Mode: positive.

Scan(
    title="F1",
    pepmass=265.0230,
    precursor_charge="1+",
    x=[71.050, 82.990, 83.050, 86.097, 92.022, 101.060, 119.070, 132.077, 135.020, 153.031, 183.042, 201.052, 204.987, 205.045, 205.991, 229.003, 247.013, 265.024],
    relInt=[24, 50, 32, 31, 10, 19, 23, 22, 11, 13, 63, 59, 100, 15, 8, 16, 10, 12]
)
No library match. No confident formula. Mass differences fit 2 H2O to 229.003. Fragments with one fitting formula: 101.060 C5H9O2+, 83.050 C5H7O+, 71.050 C4H7O+. Eluted at 1.6 min.

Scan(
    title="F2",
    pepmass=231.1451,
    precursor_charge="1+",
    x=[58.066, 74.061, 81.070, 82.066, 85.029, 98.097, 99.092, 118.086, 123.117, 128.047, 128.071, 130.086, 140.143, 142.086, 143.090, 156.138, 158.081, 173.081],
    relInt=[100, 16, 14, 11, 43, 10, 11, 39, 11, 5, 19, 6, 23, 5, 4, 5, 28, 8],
    ann=["C3H8N+", "C3H8NO+", "C6H9+", "C5H8N+", "C4H5O2+", "C6H12N+", "C5H11N2+", "C5H12NO2+", "", "C4H6N3O2+", "C6H10NO2+", "C6H12NO2+", "", "C7H12NO2+ (loss of C2H7N3O)", "", "", "C7H12NO3+ (loss of C2H7N3)", ""]
)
Best ion formula, uncertain: C9H19N4O3+. Eluted at 1.7 min.

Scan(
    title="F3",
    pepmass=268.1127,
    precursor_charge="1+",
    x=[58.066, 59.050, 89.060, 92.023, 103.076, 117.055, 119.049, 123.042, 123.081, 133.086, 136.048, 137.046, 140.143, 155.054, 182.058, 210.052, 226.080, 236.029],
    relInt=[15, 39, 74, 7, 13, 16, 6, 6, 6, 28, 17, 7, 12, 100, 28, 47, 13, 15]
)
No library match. No confident formula. Fragments with one fitting formula: 123.081 C8H11O+, 103.076 C5H11O2+, 89.060 C4H9O2+. Eluted at 1.8 min.

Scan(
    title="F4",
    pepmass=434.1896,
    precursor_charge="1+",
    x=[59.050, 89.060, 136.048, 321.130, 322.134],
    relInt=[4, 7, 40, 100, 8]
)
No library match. Tentative formulas, best first: C19H29N3NaO7+ 0.14. Fragments with one fitting formula: 89.060 C4H9O2+. Eluted at 1.8 min.

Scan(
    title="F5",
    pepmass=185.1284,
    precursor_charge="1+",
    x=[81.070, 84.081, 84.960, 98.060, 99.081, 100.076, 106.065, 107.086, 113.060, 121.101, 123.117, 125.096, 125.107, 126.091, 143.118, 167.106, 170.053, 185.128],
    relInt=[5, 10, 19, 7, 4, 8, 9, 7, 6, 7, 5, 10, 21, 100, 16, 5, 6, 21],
    ann=["C6H9+", "C5H10N+", "", "C5H8NO+ (loss of C4H9NO)", "C6H11O+ (loss of C3H6N2O)", "C5H10NO+ (loss of C4H7NO)", "C7H8N+ (loss of C2H9NO2)", "C8H11+ (loss of CH6N2O2)", "C6H9O2+ (loss of C3H8N2)", "", "", "C8H13O+ (loss of CH4N2O)", "C7H13N2+ (loss of C2H4O2)", "C7H12NO+ (loss of C2H5NO)", "C7H15N2O+ (loss of C2H2O)", "", "", "C9H17N2O2+ (precursor)"]
)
Likely formula C9H16N2O2 ([M+H]+, ion C9H17N2O2+). A better scan would help confirm this. Eluted at 1.8 min.
Chance of each structure for C9H16N2O2 [M+H]+: N-[3-(2-oxopyrrolidin-1-yl)propyl]acetamide, CC(=O)NCCCN1CCCC1=O, p=40% | not listed, p=60%

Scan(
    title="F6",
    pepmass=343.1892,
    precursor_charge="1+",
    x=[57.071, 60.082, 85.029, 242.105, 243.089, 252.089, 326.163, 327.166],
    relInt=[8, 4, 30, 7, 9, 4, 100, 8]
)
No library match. Tentative formulas, best first: C15H28N4O3P+ 0.26. Mass differences fit NH3 to 326.163. Fragments with one fitting formula: 85.029 C4H5O2+, 57.071 C4H9+. Eluted at 2.0 min.

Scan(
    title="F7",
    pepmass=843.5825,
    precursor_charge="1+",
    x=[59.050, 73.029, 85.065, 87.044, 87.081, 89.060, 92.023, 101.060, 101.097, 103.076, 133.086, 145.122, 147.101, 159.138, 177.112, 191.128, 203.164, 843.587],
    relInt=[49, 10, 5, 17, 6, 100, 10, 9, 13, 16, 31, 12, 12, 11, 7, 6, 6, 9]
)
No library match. No confident formula. Fragments with one fitting formula: 103.076 C5H11O2+, 101.097 C6H13O+, 101.060 C5H9O2+, 89.060 C4H9O2+, 87.081 C5H11O+, 87.044 C4H7O2+, 85.065 C5H9O+, 73.029 C3H5O2+. Eluted at 2.1 min.

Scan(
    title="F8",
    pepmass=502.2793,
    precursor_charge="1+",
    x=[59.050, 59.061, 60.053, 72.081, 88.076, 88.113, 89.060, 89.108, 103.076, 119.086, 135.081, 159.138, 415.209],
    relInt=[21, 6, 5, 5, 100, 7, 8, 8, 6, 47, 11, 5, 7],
    ann=["C3H7O+", "", "", "", "", "", "", "", "C5H11O2+", "C9H11+", "C9H11O+", "C9H19O2+", ""]
)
Best ion formula, uncertain: C28H40NO7+. This spectrum alone may not be enough to confirm it. Eluted at 2.2 min.

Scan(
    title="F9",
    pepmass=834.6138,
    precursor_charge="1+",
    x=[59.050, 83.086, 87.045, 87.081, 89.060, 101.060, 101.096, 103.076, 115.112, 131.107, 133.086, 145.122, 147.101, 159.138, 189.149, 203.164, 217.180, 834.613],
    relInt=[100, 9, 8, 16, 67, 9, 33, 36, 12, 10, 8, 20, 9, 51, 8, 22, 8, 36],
    ann=["C3H7O+", "C6H11+", "C4H7O2+", "C5H11O+", "C4H9O2+", "C5H9O2+", "C6H13O+", "C5H11O2+", "C7H15O+", "C7H15O2+", "C6H13O3+", "C8H17O2+", "C7H15O3+", "C9H19O2+", "C10H21O3+", "C11H23O3+", "C12H25O3+", "C41H88NO15+ (precursor)"]
)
Likely formula C41H84O15 ([M+NH4]+, ion C41H88NO15+). Eluted at 2.6 min.

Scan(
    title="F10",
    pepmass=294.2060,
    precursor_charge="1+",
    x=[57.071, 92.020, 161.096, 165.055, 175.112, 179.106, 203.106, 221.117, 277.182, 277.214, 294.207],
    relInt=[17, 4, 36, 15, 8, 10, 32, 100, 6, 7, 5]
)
Composition C17H28NO3+; not identified further. Eluted at 2.6 min.

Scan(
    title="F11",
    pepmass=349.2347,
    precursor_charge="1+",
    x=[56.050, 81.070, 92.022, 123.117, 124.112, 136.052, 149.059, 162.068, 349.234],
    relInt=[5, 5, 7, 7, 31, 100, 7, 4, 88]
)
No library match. No confident formula. Fragments with one fitting formula: 124.112 C8H14N+, 123.117 C9H15+, 56.050 C3H6N+. Eluted at 2.7 min.

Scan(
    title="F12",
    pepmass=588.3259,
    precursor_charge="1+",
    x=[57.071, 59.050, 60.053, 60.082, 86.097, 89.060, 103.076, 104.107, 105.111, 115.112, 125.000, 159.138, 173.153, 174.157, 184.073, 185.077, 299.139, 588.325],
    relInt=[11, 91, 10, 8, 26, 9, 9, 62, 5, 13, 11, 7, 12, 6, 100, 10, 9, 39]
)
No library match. No confident formula. Fragments with one fitting formula: 115.112 C7H15O+, 104.107 C5H14NO+, 103.076 C5H11O2+, 89.060 C4H9O2+, 86.097 C5H12N+. Eluted at 2.7 min.

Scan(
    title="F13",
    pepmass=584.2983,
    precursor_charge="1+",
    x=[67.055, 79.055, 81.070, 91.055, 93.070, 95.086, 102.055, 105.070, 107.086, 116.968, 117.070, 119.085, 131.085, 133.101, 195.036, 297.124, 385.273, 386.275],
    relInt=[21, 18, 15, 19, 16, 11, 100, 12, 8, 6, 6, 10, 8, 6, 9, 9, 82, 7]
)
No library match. No confident formula. Fragments with one fitting formula: 133.101 C10H13+, 119.085 C9H11+, 117.070 C9H9+, 107.086 C8H11+, 105.070 C8H9+, 102.055 C4H8NO2+, 95.086 C7H11+, 93.070 C7H9+, 91.055 C7H7+, 81.070 C6H9+, 79.055 C6H7+, 67.055 C5H7+. Eluted at 2.7 min.

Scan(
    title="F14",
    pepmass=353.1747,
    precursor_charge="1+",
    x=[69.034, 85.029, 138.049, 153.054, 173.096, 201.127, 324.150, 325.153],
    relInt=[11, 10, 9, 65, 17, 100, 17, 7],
    ann=["C4H5O+", "C4H5O2+", "", "C8H9O3+", "C12H13O+", "C14H17O+", "", ""]
)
Best ion formula, uncertain: C22H25O4+. Eluted at 2.7 min.

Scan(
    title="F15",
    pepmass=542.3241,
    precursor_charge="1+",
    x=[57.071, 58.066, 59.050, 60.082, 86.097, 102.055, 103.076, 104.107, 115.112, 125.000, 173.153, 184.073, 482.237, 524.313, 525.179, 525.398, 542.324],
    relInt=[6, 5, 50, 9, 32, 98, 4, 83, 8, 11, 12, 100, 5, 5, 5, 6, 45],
    ann=["C4H9+", "C3H8N+", "C3H7O+", "C3H10N+", "C5H12N+", "C4H8NO2+", "C5H11O2+", "C5H14NO+", "C7H15O+", "C2H6O4P+", "C10H21O2+", "C5H15NO4P+", "", "", "", "", "C28H49NO7P+ (precursor)"]
)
A weak lead: LPC 20:5, C28H48NO7P, [M+H]+. Eluted at 2.8 min.

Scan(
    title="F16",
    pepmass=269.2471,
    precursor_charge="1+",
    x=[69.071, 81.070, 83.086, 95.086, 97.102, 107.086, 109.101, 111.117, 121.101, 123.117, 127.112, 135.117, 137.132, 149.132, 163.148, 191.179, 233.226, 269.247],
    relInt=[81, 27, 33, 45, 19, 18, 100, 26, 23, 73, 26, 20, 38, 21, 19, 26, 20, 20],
    ann=["C5H9+", "C6H9+", "C6H11+", "C7H11+", "C7H13+", "C8H11+", "C8H13+", "C8H15+", "C9H13+", "C9H15+", "C8H15O+", "C10H15+", "C10H17+", "", "", "C14H23+ (loss of C3H10O2)", "", "C17H33O2+ (precursor)"]
)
Likely formula C17H32O2 ([M+H]+, ion C17H33O2+). Eluted at 2.8 min.
Chance of each structure for C17H32O2 [M+H]+: CC(O)CC1C(C)(O)CCC2C(C)(C)CCCC21C, p=16% | not listed, p=84%

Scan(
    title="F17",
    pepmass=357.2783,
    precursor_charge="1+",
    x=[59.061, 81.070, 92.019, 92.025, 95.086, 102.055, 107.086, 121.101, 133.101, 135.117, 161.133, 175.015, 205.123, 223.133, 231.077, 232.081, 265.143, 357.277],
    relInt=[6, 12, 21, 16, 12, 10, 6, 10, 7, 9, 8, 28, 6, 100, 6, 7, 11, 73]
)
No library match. No confident formula. Fragments with one fitting formula: 161.133 C12H17+, 135.117 C10H15+, 133.101 C10H13+, 121.101 C9H13+, 107.086 C8H11+, 102.055 C4H8NO2+, 95.086 C7H11+, 92.025 C4H2N3+, 81.070 C6H9+, 59.061 C2H7N2+. Eluted at 2.9 min.

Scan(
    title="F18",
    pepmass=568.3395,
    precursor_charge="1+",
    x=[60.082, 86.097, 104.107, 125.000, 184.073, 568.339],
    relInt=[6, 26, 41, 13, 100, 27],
    ann=["C3H10N+", "C5H12N+", "C5H14NO+", "C2H6O4P+", "C5H15NO4P+", "C30H51NO7P+ (precursor)"]
)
A weak lead: LPC 22:6, C30H50NO7P, [M+H]+. Eluted at 3.0 min.

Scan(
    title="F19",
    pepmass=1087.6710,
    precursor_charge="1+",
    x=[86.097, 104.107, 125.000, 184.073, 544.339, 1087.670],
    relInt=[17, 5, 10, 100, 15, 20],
    ann=["C5H12N+", "C5H14NO+", "C2H6O4P+", "C5H15NO4P+", "", "C56H101N2O14P2+ (precursor)"]
)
Best ion formula, uncertain: C56H101N2O14P2+. A better scan would help confirm this. Eluted at 3.0 min.

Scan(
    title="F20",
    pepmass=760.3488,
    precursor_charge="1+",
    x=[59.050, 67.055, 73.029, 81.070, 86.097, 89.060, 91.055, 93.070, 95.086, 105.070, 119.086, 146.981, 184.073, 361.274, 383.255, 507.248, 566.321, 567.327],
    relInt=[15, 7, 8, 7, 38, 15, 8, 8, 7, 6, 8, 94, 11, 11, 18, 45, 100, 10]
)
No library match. No confident formula. Fragments with one fitting formula: 119.086 C9H11+, 105.070 C8H9+, 95.086 C7H11+, 93.070 C7H9+, 91.055 C7H7+, 89.060 C4H9O2+, 86.097 C5H12N+, 81.070 C6H9+, 73.029 C3H5O2+, 67.055 C5H7+, 59.050 C3H7O+. Eluted at 3.0 min.

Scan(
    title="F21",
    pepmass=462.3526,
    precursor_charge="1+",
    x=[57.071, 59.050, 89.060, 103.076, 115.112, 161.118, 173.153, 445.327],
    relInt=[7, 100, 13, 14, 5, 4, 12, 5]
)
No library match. Tentative formulas, best first: C23H48N3O6+ 0.18. Fragments with one fitting formula: 115.112 C7H15O+, 103.076 C5H11O2+, 89.060 C4H9O2+, 59.050 C3H7O+. Eluted at 3.0 min.

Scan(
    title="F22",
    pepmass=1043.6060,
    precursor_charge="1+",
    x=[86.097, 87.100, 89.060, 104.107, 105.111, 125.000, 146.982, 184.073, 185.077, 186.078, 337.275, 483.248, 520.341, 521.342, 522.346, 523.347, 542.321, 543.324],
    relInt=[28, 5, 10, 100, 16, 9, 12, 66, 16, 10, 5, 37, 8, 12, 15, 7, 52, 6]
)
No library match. No confident formula. Fragments with one fitting formula: 104.107 C5H14NO+, 89.060 C4H9O2+, 86.097 C5H12N+. Eluted at 3.3 min.

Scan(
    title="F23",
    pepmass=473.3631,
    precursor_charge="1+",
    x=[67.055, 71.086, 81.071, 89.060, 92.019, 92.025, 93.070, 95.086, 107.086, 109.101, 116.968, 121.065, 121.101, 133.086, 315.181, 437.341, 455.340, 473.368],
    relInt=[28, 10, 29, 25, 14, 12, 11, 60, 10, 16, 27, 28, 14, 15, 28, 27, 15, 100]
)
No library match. No confident formula. Fragments with one fitting formula: 133.086 C6H13O3+, 121.101 C9H13+, 121.065 C8H9O+, 109.101 C8H13+, 107.086 C8H11+, 95.086 C7H11+, 93.070 C7H9+, 92.025 C4H2N3+, 89.060 C4H9O2+, 81.071 C6H9+, 67.055 C5H7+. Eluted at 3.8 min.

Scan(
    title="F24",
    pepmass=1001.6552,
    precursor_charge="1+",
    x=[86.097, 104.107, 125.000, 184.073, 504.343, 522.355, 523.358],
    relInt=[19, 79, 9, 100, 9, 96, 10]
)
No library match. No confident formula. Fragments with one fitting formula: 104.107 C5H14NO+, 86.097 C5H12N+. Eluted at 4.1 min.

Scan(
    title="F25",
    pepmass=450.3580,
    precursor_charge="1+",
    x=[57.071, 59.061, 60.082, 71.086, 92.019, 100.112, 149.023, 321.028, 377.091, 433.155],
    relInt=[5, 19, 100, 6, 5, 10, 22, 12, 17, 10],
    ann=["C4H9+", "", "", "C5H11+", "", "", "C8H5O3+", "", "", ""]
)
Best ion formula, uncertain: C27H48NO4+. This spectrum alone may not be enough to confirm it. Eluted at 4.3 min.

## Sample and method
Organism: Homo sapiens
Acquired on: Q-Exactive MS
Study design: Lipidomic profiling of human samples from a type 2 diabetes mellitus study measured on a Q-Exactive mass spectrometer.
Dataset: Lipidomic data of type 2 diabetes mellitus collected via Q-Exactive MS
